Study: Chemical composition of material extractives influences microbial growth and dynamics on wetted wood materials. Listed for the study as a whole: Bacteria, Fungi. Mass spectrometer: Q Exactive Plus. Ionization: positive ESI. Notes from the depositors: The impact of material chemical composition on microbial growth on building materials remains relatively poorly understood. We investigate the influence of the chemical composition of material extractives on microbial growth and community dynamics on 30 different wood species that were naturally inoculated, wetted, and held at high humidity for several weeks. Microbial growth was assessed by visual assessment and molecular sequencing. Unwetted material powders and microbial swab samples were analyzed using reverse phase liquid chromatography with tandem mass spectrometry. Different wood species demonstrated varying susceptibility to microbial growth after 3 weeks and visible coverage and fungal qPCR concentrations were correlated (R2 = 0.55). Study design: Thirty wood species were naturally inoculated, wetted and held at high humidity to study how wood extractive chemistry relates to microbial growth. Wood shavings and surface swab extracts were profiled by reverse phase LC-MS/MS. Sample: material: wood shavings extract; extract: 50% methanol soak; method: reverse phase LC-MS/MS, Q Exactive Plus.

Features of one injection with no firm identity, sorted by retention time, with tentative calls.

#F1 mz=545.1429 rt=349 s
93.0331:4[C6H5O+] 107.0487:7[C7H7O+] 111.0439:20[C6H7O2+] 123.0439:27[C7H7O2+] 135.0438:100[C8H7O2+] 139.0388:95[C7H7O3+] 163.0386:20[C9H7O3+] 199.0751:4[C13H11O2+] 227.0699:4[C14H11O3+] 231.0649:6[C13H11O4+] 245.0804:29[C14H13O4+] 255.0652:16[C15H11O4+]
Tentative composition C30H25O10+. (p = 0.76).
Chance of each structure for C15H12O5 [2M+H]+: 2',4',7-trihydroxyisoflavanone, O=C1c2ccc(O)cc2OCC1c1ccc(O)cc1O, p=10%; 3',4',7-trihydroxyisoflavanone, O=C1c2ccc(O)cc2OCC1c1ccc(O)c(O)c1, p=5%; other, p=85%

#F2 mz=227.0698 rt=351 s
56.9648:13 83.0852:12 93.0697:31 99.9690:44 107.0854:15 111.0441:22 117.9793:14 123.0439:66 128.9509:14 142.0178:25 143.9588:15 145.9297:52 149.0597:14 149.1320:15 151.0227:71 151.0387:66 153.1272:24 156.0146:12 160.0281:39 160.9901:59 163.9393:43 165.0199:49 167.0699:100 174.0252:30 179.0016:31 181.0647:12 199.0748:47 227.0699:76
Likely formula C14H10O3 ([M+H]+, ion C14H11O3+). Some main peaks are unassigned, so the spectrum may be mixed.

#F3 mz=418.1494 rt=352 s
75.0259:17 100.0755:28[C5H10NO+] 139.0387:5[C7H7O3+] 146.0810:100[C6H12NO3+] 163.0384:6[C9H7O3+] 418.1508:4[C21H24NO8+ precursor]
Likely formula C21H23NO8 ([M+H]+, ion C21H24NO8+). Likely class: Flavonoids. A better scan would help confirm this. (p = 0.89).
Chance of each structure for C21H23NO8 [M+H]+: O=C(O)C1CCCN1Cc1c(O)cc(O)c2c1OC(c1ccc(O)c(O)c1)C(O)C2 (in silico), p=15%; other, p=85%

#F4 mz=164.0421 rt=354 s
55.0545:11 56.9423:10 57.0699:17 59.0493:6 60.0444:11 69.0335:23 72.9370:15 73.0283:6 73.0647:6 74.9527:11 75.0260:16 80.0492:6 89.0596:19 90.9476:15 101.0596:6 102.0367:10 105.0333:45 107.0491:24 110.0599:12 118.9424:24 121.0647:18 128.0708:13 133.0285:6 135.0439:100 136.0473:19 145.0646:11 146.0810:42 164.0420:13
Small ions: 73.0283 C3H5O2+, 69.0335 C4H5O+, 60.0444 C2H6NO+, 59.0493 C3H7O+.

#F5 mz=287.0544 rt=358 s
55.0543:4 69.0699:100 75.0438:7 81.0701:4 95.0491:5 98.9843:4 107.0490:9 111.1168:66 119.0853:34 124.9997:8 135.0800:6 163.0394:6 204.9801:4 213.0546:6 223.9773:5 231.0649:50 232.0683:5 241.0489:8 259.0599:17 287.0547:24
Tentative composition C15H11O6+.

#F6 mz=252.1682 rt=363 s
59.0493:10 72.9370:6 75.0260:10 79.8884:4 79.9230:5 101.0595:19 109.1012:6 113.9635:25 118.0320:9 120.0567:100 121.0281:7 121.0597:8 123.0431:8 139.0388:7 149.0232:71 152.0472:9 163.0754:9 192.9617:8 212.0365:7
Small ions: 109.1012 C8H13+, 101.0595 C5H9O2+, 59.0493 C3H7O+.

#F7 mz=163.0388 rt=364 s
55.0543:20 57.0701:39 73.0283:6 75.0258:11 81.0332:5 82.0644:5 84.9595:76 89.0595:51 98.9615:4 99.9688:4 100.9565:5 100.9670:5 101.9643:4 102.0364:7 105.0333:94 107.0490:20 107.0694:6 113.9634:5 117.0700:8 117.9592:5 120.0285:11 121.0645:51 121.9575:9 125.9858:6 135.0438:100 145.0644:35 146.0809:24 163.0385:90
The ion is C9H7O3+.

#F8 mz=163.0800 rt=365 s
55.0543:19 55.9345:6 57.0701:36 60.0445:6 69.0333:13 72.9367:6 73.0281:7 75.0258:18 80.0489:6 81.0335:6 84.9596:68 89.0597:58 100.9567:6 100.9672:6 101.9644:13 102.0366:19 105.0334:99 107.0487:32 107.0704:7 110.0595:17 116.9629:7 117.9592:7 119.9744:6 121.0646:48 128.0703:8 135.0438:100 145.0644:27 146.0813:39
Small ions: 89.0597 C4H9O2+, 73.0281 C3H5O2+, 57.0701 C4H9+, 55.0543 C4H7+.

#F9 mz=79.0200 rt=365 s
61.0108:21[C2H5S+ loss of H2O] 62.0187:4 63.9979:64 79.0211:100[C2H7OS+ precursor]
The ion is C2H7OS+. (p = 0.91).
Chance of each structure for C2H6OS [M+H]+: Dimethyl sulfoxide, C[S+](C)[O-], p=15%; 2-Mercaptoethanol, OCCS, p=7%; methylsulfanyloxymethane, COSC, p=4%; C=S(C)O, p=4%; 1-sulfanylethanol, CC(O)S, p=4%; other, p=66%

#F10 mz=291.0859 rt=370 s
111.0438:15[C6H7O2+ loss of C9H8O4] 123.0437:42[C7H7O2+ loss of C8H8O4] 135.0437:27[C8H7O2+ loss of C7H8O4] 139.0388:74[C7H7O3+ loss of C8H8O3] 140.0423:13 147.0442:13[C9H7O2+ loss of C6H8O4] 153.0547:5[C8H9O3+ loss of C7H6O3] 157.0833:100 163.0387:34[C9H7O3+ loss of C6H8O3] 226.9642:4 231.0656:14[C13H11O4+ loss of C2H4O2] 245.0827:4
Likely formula C15H14O6 ([M+H]+, ion C15H15O6+). (p = 0.98)

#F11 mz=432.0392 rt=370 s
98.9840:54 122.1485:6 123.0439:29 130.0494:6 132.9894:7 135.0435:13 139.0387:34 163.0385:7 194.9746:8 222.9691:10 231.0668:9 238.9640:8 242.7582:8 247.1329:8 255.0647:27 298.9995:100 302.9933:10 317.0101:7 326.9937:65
Small ions: 139.0387 C7H7O3+, 130.0494 C5H8NO3+, 123.0439 C7H7O2+.

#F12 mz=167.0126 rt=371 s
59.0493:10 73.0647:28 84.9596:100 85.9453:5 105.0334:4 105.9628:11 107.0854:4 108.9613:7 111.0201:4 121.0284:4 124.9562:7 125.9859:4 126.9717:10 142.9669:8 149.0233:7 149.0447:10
Small ions: 59.0493 C3H7O+.

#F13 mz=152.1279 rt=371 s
73.0647:100[C4H9O+ loss of C2H9NO2] 74.0680:4 89.0596:57[C4H9O2+ loss of C2H9NO] 111.9682:6 117.0908:20[C6H13O2+ loss of H2O + NH3] 135.1013:41[C6H15O3+ loss of NH3]
[M+NH4]+ of C6H14O3; best candidate, uncertain: 2-(2-Ethoxyethoxy)ethanol, CCOCCOCCO. Likely class: Organooxygen compounds. (p = 0.50).
Chance of each structure for C6H14O3 [M+NH4]+: 2-(2-Ethoxyethoxy)ethanol, CCOCCOCCO, p=50%; other, p=50%

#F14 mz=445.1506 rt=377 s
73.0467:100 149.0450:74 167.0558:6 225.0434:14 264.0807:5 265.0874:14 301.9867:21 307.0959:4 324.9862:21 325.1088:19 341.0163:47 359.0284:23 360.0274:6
Likely siloxane background ion. (p = 0.95)

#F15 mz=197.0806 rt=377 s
73.0283:15[C3H5O2+ loss of C7H8O2] 125.0596:33[C7H9O2+ loss of C3H4O2] 151.0388:100[C8H7O3+ loss of C2H6O] 152.0421:5 179.0700:42[C10H11O3+ loss of H2O] 197.0805:11[C10H13O4+ precursor]
[M+H]+ of C10H12O4; best candidate, uncertain: beta-Hydroxypropiovanillone, COc1cc(C(=O)CCO)ccc1O. Likely class: Organooxygen compounds. (p = 0.58).
Chance of each structure for C10H12O4 [M+H]+: beta-Hydroxypropiovanillone, COc1cc(C(=O)CCO)ccc1O, p=58%; 3-hydroxy-1-(3-hydroxy-4-methoxyphenyl)propan-1-one, COc1ccc(C(=O)CCO)cc1O, p=3%; other, p=39%

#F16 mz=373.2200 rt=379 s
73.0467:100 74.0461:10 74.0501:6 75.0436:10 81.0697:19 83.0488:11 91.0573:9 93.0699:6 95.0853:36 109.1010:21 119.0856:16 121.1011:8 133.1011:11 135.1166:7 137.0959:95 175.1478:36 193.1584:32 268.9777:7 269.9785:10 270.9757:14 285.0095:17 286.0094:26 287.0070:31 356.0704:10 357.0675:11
Small ions: 137.0959 C9H13O+, 135.1166 C10H15+, 133.1011 C10H13+, 121.1011 C9H13+, 119.0856 C9H11+, 109.1010 C8H13+, 95.0853 C7H11+, 93.0699 C7H9+, 83.0488 C5H7O+, 81.0697 C6H9+, 75.0436 C3H7O2+.

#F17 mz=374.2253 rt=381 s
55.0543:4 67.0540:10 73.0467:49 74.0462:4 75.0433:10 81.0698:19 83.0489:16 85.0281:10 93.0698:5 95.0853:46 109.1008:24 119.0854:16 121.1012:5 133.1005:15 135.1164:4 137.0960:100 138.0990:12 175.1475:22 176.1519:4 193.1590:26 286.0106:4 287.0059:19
Small ions: 137.0960 C9H13O+, 133.1005 C10H13+, 121.1012 C9H13+, 119.0854 C9H11+, 109.1008 C8H13+, 95.0853 C7H11+, 93.0698 C7H9+, 85.0281 C4H5O2+, 83.0489 C5H7O+, 81.0698 C6H9+, 67.0540 C5H7+.

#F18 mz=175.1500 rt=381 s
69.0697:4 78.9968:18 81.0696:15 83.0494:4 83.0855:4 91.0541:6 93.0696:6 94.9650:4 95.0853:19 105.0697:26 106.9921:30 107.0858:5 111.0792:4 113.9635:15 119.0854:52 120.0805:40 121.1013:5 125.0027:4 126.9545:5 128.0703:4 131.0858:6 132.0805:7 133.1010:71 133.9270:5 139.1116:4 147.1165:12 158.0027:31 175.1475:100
Small ions: 131.0858 C10H11+, 121.1013 C9H13+, 119.0854 C9H11+, 107.0858 C8H11+, 91.0541 C7H7+, 83.0855 C6H11+.

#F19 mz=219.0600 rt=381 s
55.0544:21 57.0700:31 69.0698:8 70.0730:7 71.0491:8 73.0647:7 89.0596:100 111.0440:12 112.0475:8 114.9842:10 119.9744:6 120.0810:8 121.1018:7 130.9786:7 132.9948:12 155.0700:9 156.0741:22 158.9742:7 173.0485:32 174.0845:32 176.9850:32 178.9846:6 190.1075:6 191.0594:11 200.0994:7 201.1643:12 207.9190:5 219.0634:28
Small ions: 120.0810 C8H10N+, 89.0596 C4H9O2+.
